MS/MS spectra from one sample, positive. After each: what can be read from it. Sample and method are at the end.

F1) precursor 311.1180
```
85.0285,59 [C4H5O2+]
109.0448,61 [C7H6F+]
121.1014,10
123.0239,19 [C7H4FO+ (C11H12N2O lost)]
144.0444,17 [C9H6NO+ (C9H10FNO lost)]
156.0442,24 [C10H6NO+ (C8H10FNO lost)]
169.0758,23 [C11H9N2+ (C7H7FO2 lost)]
234.0714,20 [C16H9FN+ (C2H7NO2 lost)]
248.0867,100 [C17H11FN+ (CH5NO2 lost)]
249.0897,10
262.1026,23
276.0807,13 [C18H11FNO+ (H2O + NH3 lost)]
293.1082,15 [C18H14FN2O+ (H2O lost)]
294.0918,88 [C18H13FNO2+ (NH3 lost)]
```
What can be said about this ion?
Likely formula C18H15FN2O2 ([M+H]+, ion C18H16FN2O2+). RT 264 s.
Ranked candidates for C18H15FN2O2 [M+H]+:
- N#Cc1ccc2c(c1)C(=O)OC2(CCCN)c1ccc(F)cc1 (in silico): 0.11
- [C-]#[N+]c1ccc2c(c1)COC2(CCC(N)=O)c1ccc(F)cc1: 0.09
- something else: 0.80

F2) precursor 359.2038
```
60.0812,14
67.0546,4 [C5H7+]
81.0700,19 [C6H9+]
85.0285,100 [C4H5O2+]
95.0854,13 [C7H11+]
103.0388,5 [C4H7O3+]
137.1325,10 [C10H17+]
144.1019,5
145.0495,10 [C6H9O4+]
155.1430,8 [C10H19O+]
163.1483,4
168.0573,12
301.1985,8 [C14H30NaO5+ (C2H2O2 lost)]
359.2043,83 [C16H32NaO7+ (precursor)]
```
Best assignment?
Best ion formula, uncertain: C16H32NaO7+. The call may need more than this one scan. RT 278 s.

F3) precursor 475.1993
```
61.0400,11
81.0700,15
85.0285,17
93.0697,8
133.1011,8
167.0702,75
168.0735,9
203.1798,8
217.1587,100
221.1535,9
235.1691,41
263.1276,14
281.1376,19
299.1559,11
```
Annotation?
Fragments with one fitting formula: 133.1011 C10H13+, 93.0697 C7H9+, 85.0285 C4H5O2+, 81.0700 C6H9+. No formula scored well. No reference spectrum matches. RT 221 s.

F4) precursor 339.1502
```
58.0656,4 [C3H8N+]
109.0448,8 [C7H6F+]
172.0393,3 [C10H6NO2+ (C10H14FN lost)]
248.0866,6 [C17H11FN+ (C3H9NO2 lost)]
256.0752,4
258.0709,19 [C18H9FN+ (C2H11NO2 lost)]
261.0576,2
262.1024,3 [C18H13FN+ (C2H7NO2 lost)]
276.0815,43 [C18H11FNO+ (C2H9NO lost)]
277.0852,3
283.0760,2
294.0923,3 [C18H13FNO2+ (C2H7N lost)]
297.1395,2 [C18H18FN2O+ (C2H2O lost)]
339.1501,100 [C20H20FN2O2+ (precursor)]
```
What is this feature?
Tentatively CN(C)CCCC1(c2ccc(F)cc2)OC(=O)c2cc(C#N)ccc21 (C20H19FN2O2, [M+H]+). RT 225 s.
Ranked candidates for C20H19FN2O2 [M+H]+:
- CN(C)CCCC1(c2ccc(F)cc2)OC(=O)c2cc(C#N)ccc21: 0.51
- something else: 0.49

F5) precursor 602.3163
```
60.0810,17 [C3H10N+]
71.0494,8 [C4H7O+]
85.0285,47 [C4H5O2+]
114.0659,5
119.0856,15 [C9H11+]
131.0856,5 [C10H11+]
133.1008,10 [C10H13+]
144.1017,8 [C7H14NO2+]
147.1169,10 [C11H15+]
175.1121,7 [C12H15O+]
269.1897,11 [C19H25O+]
270.1937,15
426.2849,100 [C23H40NO6+ (C6H8O6 lost)]
602.3139,15 [C29H48NO12+ (precursor)]
```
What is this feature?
Best ion formula, uncertain: C29H48NO12+. Likely class: Steroids and steroid derivatives. RT 210 s.
Ranked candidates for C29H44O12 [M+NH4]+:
- Ouabain, CC1OC(OC2CC(O)C3(CO)C4C(O)CC5(C)C(C6=CC(=O)OC6)CCC5(O)C4CCC3(O)C2)C(O)C(O)C1O: 0.30
- something else: 0.70

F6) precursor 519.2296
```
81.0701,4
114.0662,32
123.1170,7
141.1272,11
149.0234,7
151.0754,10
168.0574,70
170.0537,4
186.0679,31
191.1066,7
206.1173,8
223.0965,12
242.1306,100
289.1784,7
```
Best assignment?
Fragments with one fitting formula: 123.1170 C9H15+, 114.0662 C4H8N3O+. No formula scored well. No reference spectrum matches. RT 197 s.

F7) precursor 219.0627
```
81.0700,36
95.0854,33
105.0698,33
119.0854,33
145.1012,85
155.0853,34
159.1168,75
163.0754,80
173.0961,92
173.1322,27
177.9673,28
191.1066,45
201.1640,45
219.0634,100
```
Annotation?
Composition C10H12NaO4+; not identified further. Another ion of the same compound would help confirm this. RT 200 s.

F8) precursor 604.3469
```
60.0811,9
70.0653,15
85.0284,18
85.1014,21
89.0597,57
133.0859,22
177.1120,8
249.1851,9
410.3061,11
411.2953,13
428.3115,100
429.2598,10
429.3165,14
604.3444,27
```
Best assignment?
Candidate ion formulas, none certain: C33H50NO9+ 0.70. If C33H50NO9+: assigned ions: 411.2953 C20H43O8+, 410.3061 C27H40NO2+, 249.1851 C16H25O2+, 85.1014 C6H13+, 85.0284 C4H5O2+. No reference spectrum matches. RT 255 s.

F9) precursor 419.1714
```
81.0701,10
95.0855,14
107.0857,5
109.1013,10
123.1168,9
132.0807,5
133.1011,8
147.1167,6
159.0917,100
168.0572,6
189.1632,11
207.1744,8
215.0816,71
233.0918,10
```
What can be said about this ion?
Fragments with one fitting formula: 159.0917 C10H11N2+, 147.1167 C11H15+, 133.1011 C10H13+, 132.0807 C9H10N+, 123.1168 C9H15+, 109.1013 C8H13+, 107.0857 C8H11+, 95.0855 C7H11+, 81.0701 C6H9+. Candidate ion formulas, none certain: C23H23N4O4+ 0.24. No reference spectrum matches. RT 249 s.

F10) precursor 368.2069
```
60.0813,4
69.0703,4
81.0701,3
85.0285,9 [C4H5O2+]
93.0700,3
114.0662,7
121.1013,3
130.0650,4
131.0855,3
149.0236,4
151.1118,100 [C10H15O+]
157.1224,10 [C9H17O2+]
219.0974,3
309.1689,4
```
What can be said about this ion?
Best ion formula, uncertain: C19H30NO6+. RT 281 s.

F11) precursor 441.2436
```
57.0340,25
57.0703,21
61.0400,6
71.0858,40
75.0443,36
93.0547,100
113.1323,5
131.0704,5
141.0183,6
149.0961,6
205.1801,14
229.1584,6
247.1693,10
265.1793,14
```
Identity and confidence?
Fragments with one fitting formula: 149.0961 C10H13O+, 113.1323 C8H17+, 93.0547 C3H9O3+, 75.0443 C3H7O2+, 71.0858 C5H11+, 57.0703 C4H9+, 57.0340 C3H5O+. Candidate ion formulas, none certain: C18H37N2O10+ 0.28. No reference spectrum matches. RT 248 s.

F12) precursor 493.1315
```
61.0400,29
93.0698,5 [C7H9+]
95.0856,4 [C7H11+]
107.0852,5 [C8H11+]
119.0851,5 [C9H11+]
123.0802,5 [C8H11O+]
161.1323,4 [C12H17+]
169.0835,40 [C7H14NaO3+]
221.1538,9 [C14H21O2+]
239.0410,5
317.0992,100 [C15H18NaO6+ (C6H8O6 lost)]
318.1047,8
318.1690,19
493.1307,5 [C21H26NaO12+ (precursor)]
```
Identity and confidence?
Best ion formula, uncertain: C21H26NaO12+. RT 213 s.

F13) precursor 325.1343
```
85.0285,63 [C4H5O2+]
125.0234,10
135.0804,11 [C9H11O+ (C10H7FN2O lost)]
149.0961,9 [C10H13O+ (C9H5FN2O lost)]
162.1123,11
172.0395,9 [C10H6NO2+ (C9H12FN lost)]
181.0861,17
248.0870,15 [C17H11FN+ (C2H7NO2 lost)]
250.0661,10 [C16H9FNO+ (C3H9NO lost)]
256.0747,9
258.0710,44 [C18H9FN+ (CH9NO2 lost)]
265.1069,12
276.0815,97 [C18H11FNO+ (CH7NO lost)]
325.1344,100 [C19H18FN2O2+ (precursor)]
```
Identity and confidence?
Best ion formula, uncertain: C19H18FN2O2+. Likely class: Benzene and substituted derivatives. RT 222 s.

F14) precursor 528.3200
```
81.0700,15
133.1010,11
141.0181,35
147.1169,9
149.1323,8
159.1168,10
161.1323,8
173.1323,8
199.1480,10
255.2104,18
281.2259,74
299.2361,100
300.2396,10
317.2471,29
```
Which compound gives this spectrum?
Fragments with one fitting formula: 173.1323 C13H17+, 161.1323 C12H17+, 159.1168 C12H15+, 149.1323 C11H17+, 147.1169 C11H15+, 133.1010 C10H13+, 81.0700 C6H9+. No formula scored well. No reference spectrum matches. RT 260 s.

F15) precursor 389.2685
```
95.0854,9 [C7H11+]
166.0776,8
201.0464,100
202.0497,9
209.1324,8 [C16H17+ (C8H20O4 lost)]
227.1429,8 [C16H19O+ (C8H18O3 lost)]
235.1481,10
245.1532,10 [C16H21O2+ (C8H16O2 lost)]
253.1584,9
271.1687,11 [C18H23O2+ (C6H14O2 lost)]
317.2260,14 [C24H29+ (H8O4 lost)]
335.2365,38 [C24H31O+ (3 H2O lost)]
353.2474,48 [C24H33O2+ (2 H2O lost)]
371.2580,20 [C24H35O3+ (H2O lost)]
```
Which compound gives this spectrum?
Composition C24H37O4+; not identified further. Likely class: Steroids and steroid derivatives. RT 276 s.

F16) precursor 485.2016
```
57.0704,7 [C4H9+]
69.0702,39 [C5H9+]
83.0857,17 [C6H11+]
85.0284,3
125.1325,14 [C9H17+]
141.0184,3
143.1431,18 [C9H19O+]
149.0234,100 [C8H5O3+]
150.0266,4
167.0340,29 [C8H7O4+]
231.1382,3
255.2108,5 [C19H27+]
309.2033,3
378.1540,3
```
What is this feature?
Best ion formula, uncertain: C23H33O11+. RT 243 s.

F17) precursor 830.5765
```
148.1862,6
243.1385,12 [C16H19O2+]
281.2559,6
307.2393,14
309.9344,8
335.2368,28 [C24H31O+]
353.2469,88 [C24H33O2+]
360.7051,7
371.2563,28 [C24H35O3+]
389.2687,64 [C24H37O4+]
407.2796,100 [C24H39O5+]
432.0408,6
602.2592,8
710.5154,7 [C47H68NO4+ (CH12O6 lost)]
```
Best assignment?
Tentatively 3-alpha-7-beta-12-keto, CC(CCC(=O)O)C1CCC2C3C(O)CC4CC(O)CCC4(C)C3CC(=O)C12C (C24H38O5, [2M+NH4]+). Likely class: Steroids and steroid derivatives. Another ion of the same compound would help confirm this. RT 278 s.

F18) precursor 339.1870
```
81.0701,7 [C6H9+]
109.0449,96 [C7H6F+]
116.0495,21 [C8H6N+]
156.0810,7
165.0911,5
166.0652,13
166.0942,6
167.0966,6
234.0712,14
247.0796,7
262.1025,79 [C18H13FN+ (C3H11NO lost)]
263.1047,7
280.1124,13 [C18H15FNO+ (C3H9N lost)]
339.1866,100 [C21H24FN2O+ (precursor)]
```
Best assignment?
[M+H]+ of C21H23FN2O; a weak lead is CCN(C)CCCC1(c2ccc(F)cc2)OCc2cc(C#N)ccc21 or something close to it. Likely class: Benzene and substituted derivatives. RT 235 s.
Ranked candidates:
- CCN(C)CCCC1(c2ccc(F)cc2)OCc2cc(C#N)ccc21 as [M+H]+: 0.13
- C[N+](C)(C)CCCC1(c2ccc(F)cc2)OCc2cc(C#N)ccc21 as [M]+: 0.07
- something else: 0.80

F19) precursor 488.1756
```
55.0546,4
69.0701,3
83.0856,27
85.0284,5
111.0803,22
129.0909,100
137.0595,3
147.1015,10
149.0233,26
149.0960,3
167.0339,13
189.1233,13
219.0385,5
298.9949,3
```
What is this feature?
Fragments with one fitting formula: 147.1015 C7H15O3+, 129.0909 C7H13O2+, 111.0803 C7H11O+, 83.0856 C6H11+. No formula scored well. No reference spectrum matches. RT 214 s.

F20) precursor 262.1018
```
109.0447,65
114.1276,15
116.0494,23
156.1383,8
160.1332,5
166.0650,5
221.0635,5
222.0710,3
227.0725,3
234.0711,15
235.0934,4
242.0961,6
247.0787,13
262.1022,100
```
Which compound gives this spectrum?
Precursor loses C2H4 to 234.0711. Fragments with one fitting formula: 116.0494 C8H6N+. No formula scored well. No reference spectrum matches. RT 230 s.

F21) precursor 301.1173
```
61.0401,7
67.0545,8 [C5H7+]
81.0700,9 [C6H9+]
85.0283,9 [C4H5O2+]
93.0703,11 [C7H9+]
95.0854,9 [C7H11+]
125.0957,6 [C8H13O+ (C8H4N2O3 lost)]
135.0804,7 [C9H11O+ (C7H6N2O3 lost)]
227.0814,7 [C13H11N2O2+ (C3H6O2 lost)]
227.1182,14 [C14H15N2O+ (C2H2O3 lost)]
241.0959,8 [C14H13N2O2+ (C2H4O2 lost)]
255.1127,100 [C15H15N2O2+ (CH2O2 lost)]
256.0945,14
301.1176,10 [C16H17N2O4+ (precursor)]
```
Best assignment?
Best ion formula, uncertain: C16H17N2O4+. RT 197 s.

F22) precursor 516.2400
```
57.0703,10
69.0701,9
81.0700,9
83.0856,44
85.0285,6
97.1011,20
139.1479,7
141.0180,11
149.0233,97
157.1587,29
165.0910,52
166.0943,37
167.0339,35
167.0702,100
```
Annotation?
Fragments with one fitting formula: 157.1587 C10H21O+, 139.1479 C10H19+, 97.1011 C7H13+, 85.0285 C4H5O2+, 83.0856 C6H11+, 81.0700 C6H9+, 69.0701 C5H9+, 57.0703 C4H9+. Candidate ion formulas, none certain: C22H39NNaO11+ 0.13. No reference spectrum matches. RT 263 s.

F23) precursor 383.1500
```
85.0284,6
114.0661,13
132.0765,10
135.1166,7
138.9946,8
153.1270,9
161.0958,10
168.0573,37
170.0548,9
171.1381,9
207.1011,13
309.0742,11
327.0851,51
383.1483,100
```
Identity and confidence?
Fragments with one fitting formula: 171.1381 C10H19O2+, 135.1166 C10H15+, 114.0661 C4H8N3O+, 85.0284 C4H5O2+. No formula scored well. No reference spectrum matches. RT 204 s.

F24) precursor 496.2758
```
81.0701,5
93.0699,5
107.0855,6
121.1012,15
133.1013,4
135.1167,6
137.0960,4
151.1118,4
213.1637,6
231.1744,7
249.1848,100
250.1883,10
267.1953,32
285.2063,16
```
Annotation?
Fragments with one fitting formula: 135.1167 C10H15+, 121.1012 C9H13+, 107.0855 C8H11+. Candidate ion formulas, none certain: C22H42NO11+ 0.45. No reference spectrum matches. RT 239 s.

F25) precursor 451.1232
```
61.0400,9
86.0964,9
121.0647,45 [C8H9O+]
135.1167,8 [C10H15+]
149.0597,100 [C9H9O2+]
163.0389,8 [C9H7O3+]
181.0494,13 [C9H9O4+]
189.0544,39 [C11H9O3+]
190.0578,8
257.0805,39 [C15H13O4+ (C6H10O7 lost)]
259.0961,16 [C15H15O4+ (C6H8O7 lost)]
274.1433,63
275.0910,53 [C15H15O5+ (C6H8O6 lost)]
275.1461,20
```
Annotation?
Best ion formula, uncertain: C21H23O11+. RT 216 s.

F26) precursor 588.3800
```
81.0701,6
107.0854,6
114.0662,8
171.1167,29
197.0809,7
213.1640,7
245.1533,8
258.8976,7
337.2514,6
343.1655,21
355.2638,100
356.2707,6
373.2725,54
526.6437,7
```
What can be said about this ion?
Fragments with one fitting formula: 171.1167 C13H15+, 114.0662 C4H8N3O+, 107.0854 C8H11+, 81.0701 C6H9+. Candidate ion formulas, none certain: C34H55NO5P+ 0.26. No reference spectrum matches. RT 264 s.

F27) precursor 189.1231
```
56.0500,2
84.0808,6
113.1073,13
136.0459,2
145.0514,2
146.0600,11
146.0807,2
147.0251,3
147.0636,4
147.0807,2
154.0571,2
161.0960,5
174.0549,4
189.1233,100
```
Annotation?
Likely formula C8H16N2O3 ([M+H]+, ion C8H17N2O3+). RT 224 s.

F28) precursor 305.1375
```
55.0548,21 [C4H7+]
69.0701,100 [C5H9+]
81.0699,26 [C6H9+]
83.0856,7 [C6H11+]
93.0701,7 [C7H9+]
95.0853,25 [C7H11+]
97.1011,81 [C7H13+]
111.1168,65 [C8H15+ (C9H6O5 lost)]
121.1010,23 [C9H13+ (C8H8O5 lost)]
123.1171,7 [C9H15+ (C8H6O5 lost)]
135.1171,14 [C10H15+ (C7H6O5 lost)]
139.1116,88 [C9H15O+ (C8H6O4 lost)]
149.0237,16 [C8H5O3+ (C9H16O2 lost)]
157.1224,27 [C9H17O2+ (C8H4O3 lost)]
```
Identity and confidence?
Best ion formula, uncertain: C17H21O5+. RT 281 s.

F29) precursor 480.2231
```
69.0702,6 [C5H9+]
81.0700,7 [C6H9+]
85.0286,6 [C4H5O2+]
86.0965,57 [C5H12N+]
95.0857,5 [C7H11+]
112.0758,10 [C6H10NO+]
123.0440,13 [C7H7O2+]
182.1539,11 [C11H20NO+]
194.1539,6 [C12H20NO+]
201.0913,6 [C13H13O2+]
251.2019,6
261.1371,31 [C15H19NO3+•]
262.1398,7
304.1902,100 [C18H26NO3+ (C6H8O6 lost)]
```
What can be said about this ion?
Likely formula C24H33NO9 ([M+H]+, ion C24H34NO9+). RT 247 s.

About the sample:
Sample origin: Homo sapiens
Instrument: Q Exactive
Preparation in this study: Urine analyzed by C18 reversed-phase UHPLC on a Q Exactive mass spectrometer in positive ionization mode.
This injection: material: urine; method: C18 RP-UHPLC positive mode, Q Exactive; clinical group: healthy
Data set: SEED Grants - - Urine
Keywords: GNPS, Urine, SEED Grants, Metabolomics
MassIVE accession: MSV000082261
